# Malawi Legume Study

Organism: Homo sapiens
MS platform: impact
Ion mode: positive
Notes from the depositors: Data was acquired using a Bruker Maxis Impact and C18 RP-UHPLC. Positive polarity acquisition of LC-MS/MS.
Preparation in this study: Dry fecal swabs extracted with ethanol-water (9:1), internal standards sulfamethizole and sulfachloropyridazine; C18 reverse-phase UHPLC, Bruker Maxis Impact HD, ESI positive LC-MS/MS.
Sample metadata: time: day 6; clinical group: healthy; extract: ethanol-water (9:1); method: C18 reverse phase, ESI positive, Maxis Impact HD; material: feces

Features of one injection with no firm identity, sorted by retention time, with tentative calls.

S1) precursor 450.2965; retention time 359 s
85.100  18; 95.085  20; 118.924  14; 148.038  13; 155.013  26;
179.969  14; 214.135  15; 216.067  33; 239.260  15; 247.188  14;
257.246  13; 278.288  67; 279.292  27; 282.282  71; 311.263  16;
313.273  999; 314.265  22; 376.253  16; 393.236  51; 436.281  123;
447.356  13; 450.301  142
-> A weak lead: LPE O-17:2, C22H44NO6P, [M+H]+. This scan alone may not settle the call.
Peaks:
- 450.301: precursor
- 436.281: C21H43NO6P+ loss of CH2
- 393.236: C19H38O6P+ loss of C3H7N
- 313.273: C19H37O3+ loss of C3H8NO3P
- 282.282: C18H36NO+ loss of C4H9O5P

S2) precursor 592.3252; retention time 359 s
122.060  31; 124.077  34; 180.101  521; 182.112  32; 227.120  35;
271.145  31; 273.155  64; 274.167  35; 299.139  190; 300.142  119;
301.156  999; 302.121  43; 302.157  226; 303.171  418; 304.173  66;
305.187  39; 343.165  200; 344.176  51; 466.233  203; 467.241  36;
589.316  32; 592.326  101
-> Tentative formulas, best first: C28H51NO10P+ 0.18; C35H46NO7+ 0.14.

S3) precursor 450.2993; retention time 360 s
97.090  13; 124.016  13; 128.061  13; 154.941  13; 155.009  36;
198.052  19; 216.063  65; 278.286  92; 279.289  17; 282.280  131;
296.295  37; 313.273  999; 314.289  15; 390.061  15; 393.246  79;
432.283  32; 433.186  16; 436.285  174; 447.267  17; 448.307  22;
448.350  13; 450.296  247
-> A weak lead: LPE O-17:2, C22H44NO6P, [M+H]+. This scan alone may not settle the call.
Peaks:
- 450.296: precursor
- 436.285: C21H43NO6P+ loss of CH2
- 313.273: C19H37O3+ loss of C3H8NO3P
- 282.280: C18H36NO+ loss of C4H9O5P
- 278.286: C19H36N+ loss of C3H9O6P

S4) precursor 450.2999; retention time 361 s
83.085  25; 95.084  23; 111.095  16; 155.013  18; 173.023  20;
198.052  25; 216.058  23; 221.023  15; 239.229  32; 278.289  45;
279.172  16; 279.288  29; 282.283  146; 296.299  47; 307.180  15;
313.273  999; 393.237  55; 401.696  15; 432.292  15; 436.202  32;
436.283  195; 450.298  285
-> A weak lead: LPE O-17:2, C22H44NO6P, [M+H]+. This scan alone may not settle the call.
Peaks:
- 450.298: precursor
- 436.283: C21H43NO6P+ loss of CH2
- 393.237: C19H38O6P+ loss of C3H7N
- 313.273: C19H37O3+ loss of C3H8NO3P

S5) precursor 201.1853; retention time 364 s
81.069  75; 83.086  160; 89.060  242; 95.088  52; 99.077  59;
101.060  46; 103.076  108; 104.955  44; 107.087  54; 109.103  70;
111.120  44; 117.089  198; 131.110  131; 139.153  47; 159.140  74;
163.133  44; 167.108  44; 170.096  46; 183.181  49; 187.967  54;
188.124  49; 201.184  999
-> Best ion formula, uncertain: C12H25O2+.

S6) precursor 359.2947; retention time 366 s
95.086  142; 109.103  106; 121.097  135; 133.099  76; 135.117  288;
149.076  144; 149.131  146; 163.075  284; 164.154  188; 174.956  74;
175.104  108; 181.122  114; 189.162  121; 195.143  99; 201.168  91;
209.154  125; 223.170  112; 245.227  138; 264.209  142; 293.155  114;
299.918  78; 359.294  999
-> Best ion formula, uncertain: C24H39O2+.
Peaks:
- 359.294: precursor
- 245.227: C18H29+ loss of C6H10O2
- 223.170: C14H23O2+ loss of C10H16
- 209.154: C13H21O2+ loss of C11H18
- 189.162: C14H21+ loss of C10H18O2
- 181.122: C11H17O2+ loss of C13H22
- 163.075: C10H11O2+ loss of C14H28
- 149.131: C11H17+
- 135.117: C10H15+
- 109.103: C8H13+
- 95.086: C7H11+

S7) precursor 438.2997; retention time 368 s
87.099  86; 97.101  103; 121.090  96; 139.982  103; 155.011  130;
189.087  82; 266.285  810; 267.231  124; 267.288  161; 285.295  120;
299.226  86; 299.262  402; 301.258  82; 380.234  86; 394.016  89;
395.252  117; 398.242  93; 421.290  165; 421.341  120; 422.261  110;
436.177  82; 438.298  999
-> A weak lead: LPE O-16:1, C21H44NO6P, [M+H]+. This scan alone may not settle the call.
Peaks:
- 395.252: C19H40O6P+ loss of C2H5N
- 267.231: C17H31O2+ loss of C4H14NO4P
- 266.285: C18H36N+ loss of C3H9O6P
- 97.101: C7H13+

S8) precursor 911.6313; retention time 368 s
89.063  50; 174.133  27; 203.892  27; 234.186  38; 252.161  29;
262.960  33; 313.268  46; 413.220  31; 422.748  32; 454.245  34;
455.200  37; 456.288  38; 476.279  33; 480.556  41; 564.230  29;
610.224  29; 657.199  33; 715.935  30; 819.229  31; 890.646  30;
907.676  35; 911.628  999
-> Best ion formula, uncertain: C45H92NaO16+. Another ion of the same compound would help confirm this.

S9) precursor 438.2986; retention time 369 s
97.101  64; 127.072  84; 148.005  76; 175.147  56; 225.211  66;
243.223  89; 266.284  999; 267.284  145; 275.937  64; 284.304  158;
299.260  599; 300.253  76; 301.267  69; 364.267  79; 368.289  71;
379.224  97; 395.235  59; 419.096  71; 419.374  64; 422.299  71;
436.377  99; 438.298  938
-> Best ion formula, uncertain: C21H45NO6P+.
Peaks:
- 438.298: precursor
- 379.224: C18H36O6P+ loss of C3H9N
- 368.289: C18H43NO4P+ loss of C3H2O2
- 300.253: C17H34NO3+ loss of C4H11O3P
- 299.260: C18H35O3+ loss of C3H10NO3P
- 266.284: C18H36N+ loss of C3H9O6P
- 175.147: C13H19+
- 97.101: C7H13+

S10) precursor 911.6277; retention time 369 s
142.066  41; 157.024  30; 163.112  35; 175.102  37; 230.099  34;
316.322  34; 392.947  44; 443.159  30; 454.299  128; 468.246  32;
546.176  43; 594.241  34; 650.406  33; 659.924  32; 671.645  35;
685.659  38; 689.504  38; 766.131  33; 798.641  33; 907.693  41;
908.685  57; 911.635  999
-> Best ion formula, uncertain: C45H92NaO16+. Another ion of the same compound would help confirm this.

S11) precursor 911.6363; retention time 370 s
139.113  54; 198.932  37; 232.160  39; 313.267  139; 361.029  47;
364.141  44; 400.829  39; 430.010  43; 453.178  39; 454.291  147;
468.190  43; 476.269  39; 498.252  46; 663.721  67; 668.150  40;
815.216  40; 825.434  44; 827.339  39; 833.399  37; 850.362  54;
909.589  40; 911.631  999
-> Best ion formula, uncertain: C45H92NaO16+. Another ion of the same compound would help confirm this.

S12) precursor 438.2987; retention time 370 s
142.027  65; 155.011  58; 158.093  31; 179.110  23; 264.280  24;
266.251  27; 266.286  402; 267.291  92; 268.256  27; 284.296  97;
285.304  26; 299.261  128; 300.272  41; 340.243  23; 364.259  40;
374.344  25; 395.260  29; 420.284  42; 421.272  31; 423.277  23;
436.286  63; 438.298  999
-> Best ion formula, uncertain: C21H45NO6P+.
Peaks:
- 438.298: precursor
- 421.272: C21H42O6P+ loss of NH3
- 420.284: C21H43NO5P+ loss of H2O
- 395.260: C19H40O6P+ loss of C2H5N
- 364.259: C18H39NO4P+ loss of C3H6O2
- 299.261: C18H35O3+ loss of C3H10NO3P
- 284.296: C18H38NO+ loss of C3H7O5P
- 266.286: C18H36N+ loss of C3H9O6P
- 266.251: C17H32NO+ loss of C4H13O5P

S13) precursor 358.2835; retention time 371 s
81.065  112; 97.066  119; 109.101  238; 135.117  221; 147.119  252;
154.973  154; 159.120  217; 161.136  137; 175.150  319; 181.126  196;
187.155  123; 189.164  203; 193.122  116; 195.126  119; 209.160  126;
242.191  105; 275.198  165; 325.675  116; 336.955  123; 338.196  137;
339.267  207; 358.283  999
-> Low-mass fragments fit 135.117 C10H15+.

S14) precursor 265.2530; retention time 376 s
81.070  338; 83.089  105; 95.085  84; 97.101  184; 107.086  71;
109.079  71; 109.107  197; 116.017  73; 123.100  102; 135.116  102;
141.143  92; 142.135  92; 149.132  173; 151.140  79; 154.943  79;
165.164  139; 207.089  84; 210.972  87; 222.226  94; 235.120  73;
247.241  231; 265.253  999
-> A weak lead: FA 18:1, C18H34O2, [M+H-H2O]+.

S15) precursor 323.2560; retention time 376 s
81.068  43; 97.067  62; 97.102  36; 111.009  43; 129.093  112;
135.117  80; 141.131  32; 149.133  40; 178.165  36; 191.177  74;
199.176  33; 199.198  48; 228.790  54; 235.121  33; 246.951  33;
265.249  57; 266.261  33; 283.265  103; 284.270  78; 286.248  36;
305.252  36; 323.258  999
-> Ion formula C20H35O3+; adduct and structure open. This scan alone may not settle the call.

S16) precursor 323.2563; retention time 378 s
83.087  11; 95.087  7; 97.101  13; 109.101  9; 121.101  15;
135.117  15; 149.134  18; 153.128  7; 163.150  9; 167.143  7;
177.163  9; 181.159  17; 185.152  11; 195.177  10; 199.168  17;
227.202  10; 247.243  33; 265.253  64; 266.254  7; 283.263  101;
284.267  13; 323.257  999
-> Best ion formula, uncertain: C18H36NaO3+.
Peaks:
- 323.257: precursor
- 283.263: C18H35O2+ loss of HNaO
- 265.253: C18H33O+ loss of H3NaO2
- 247.243: C18H31+ loss of H5NaO3
- 227.202: C14H27O2+ loss of C4H9NaO
- 199.168: C12H23O2+ loss of C6H13NaO
- 185.152: C11H21O2+ loss of C7H15NaO
- 181.159: C12H21O+ loss of C6H15NaO2
- 167.143: C11H19O+ loss of C7H17NaO2
- 153.128: C10H17O+ loss of C8H19NaO2
- 149.134: C11H17+ loss of C7H19NaO3
- 135.117: C10H15+ loss of C8H21NaO3
- 121.101: C9H13+
- 109.101: C8H13+
- 97.101: C7H13+
- 95.087: C7H11+
- 83.087: C6H11+

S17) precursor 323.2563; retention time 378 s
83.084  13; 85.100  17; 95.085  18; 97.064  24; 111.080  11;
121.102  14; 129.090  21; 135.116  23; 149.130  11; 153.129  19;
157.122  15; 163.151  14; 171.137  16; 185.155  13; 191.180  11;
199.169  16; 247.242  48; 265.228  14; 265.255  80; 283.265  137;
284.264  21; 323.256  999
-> Best ion formula, uncertain: C18H36NaO3+.
Peaks:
- 323.256: precursor
- 283.265: C18H35O2+ loss of HNaO
- 247.242: C18H31+ loss of H5NaO3
- 199.169: C12H23O2+ loss of C6H13NaO
- 185.155: C11H21O2+ loss of C7H15NaO
- 171.137: C10H19O2+ loss of C8H17NaO
- 157.122: C9H17O2+ loss of C9H19NaO
- 153.129: C10H17O+ loss of C8H19NaO2
- 129.090: C7H13O2+ loss of C11H23NaO
- 121.102: C9H13+
- 111.080: C7H11O+
- 97.064: C6H9O+
- 85.100: C6H13+
- 83.084: C6H11+

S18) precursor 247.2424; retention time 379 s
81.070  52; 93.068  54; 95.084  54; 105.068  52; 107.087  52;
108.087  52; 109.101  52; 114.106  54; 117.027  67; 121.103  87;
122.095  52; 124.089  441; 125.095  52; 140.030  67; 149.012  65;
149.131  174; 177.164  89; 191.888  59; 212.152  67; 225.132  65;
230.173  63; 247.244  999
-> Ion formula C18H31+; adduct and structure open. This scan alone may not settle the call.

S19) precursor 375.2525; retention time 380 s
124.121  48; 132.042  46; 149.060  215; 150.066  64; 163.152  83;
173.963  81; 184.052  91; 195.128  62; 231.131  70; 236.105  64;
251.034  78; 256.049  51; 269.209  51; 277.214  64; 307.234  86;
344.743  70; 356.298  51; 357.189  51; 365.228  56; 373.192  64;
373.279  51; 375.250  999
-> Ion formula C21H36NaO4+; adduct and structure open. Another ion of the same compound would help confirm this.

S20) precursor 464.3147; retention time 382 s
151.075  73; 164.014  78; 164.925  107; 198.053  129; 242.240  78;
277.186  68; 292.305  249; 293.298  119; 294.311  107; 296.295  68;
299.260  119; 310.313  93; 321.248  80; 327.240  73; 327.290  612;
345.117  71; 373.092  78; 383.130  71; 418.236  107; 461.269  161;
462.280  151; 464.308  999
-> Ion formula C23H47NO6P+; adduct and structure open. This scan alone may not settle the call.

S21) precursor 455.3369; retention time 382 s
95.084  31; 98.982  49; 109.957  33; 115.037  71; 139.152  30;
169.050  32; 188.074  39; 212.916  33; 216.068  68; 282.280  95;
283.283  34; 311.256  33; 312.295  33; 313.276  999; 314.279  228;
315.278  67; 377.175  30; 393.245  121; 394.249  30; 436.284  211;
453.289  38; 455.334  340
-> Best ion formula, uncertain: C24H48NaO6+. This scan alone may not settle the call.
Peaks:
- 455.334: precursor
- 313.276: C19H37O3+ loss of C5H11NaO3
- 115.037: C3H8NaO3+

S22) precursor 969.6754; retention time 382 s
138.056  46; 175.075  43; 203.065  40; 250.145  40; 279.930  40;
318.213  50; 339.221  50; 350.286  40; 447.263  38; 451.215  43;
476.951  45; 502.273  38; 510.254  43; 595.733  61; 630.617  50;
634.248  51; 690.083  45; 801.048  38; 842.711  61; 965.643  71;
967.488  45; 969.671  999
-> Best ion formula, uncertain: C48H98NaO17+. Another ion of the same compound would help confirm this.
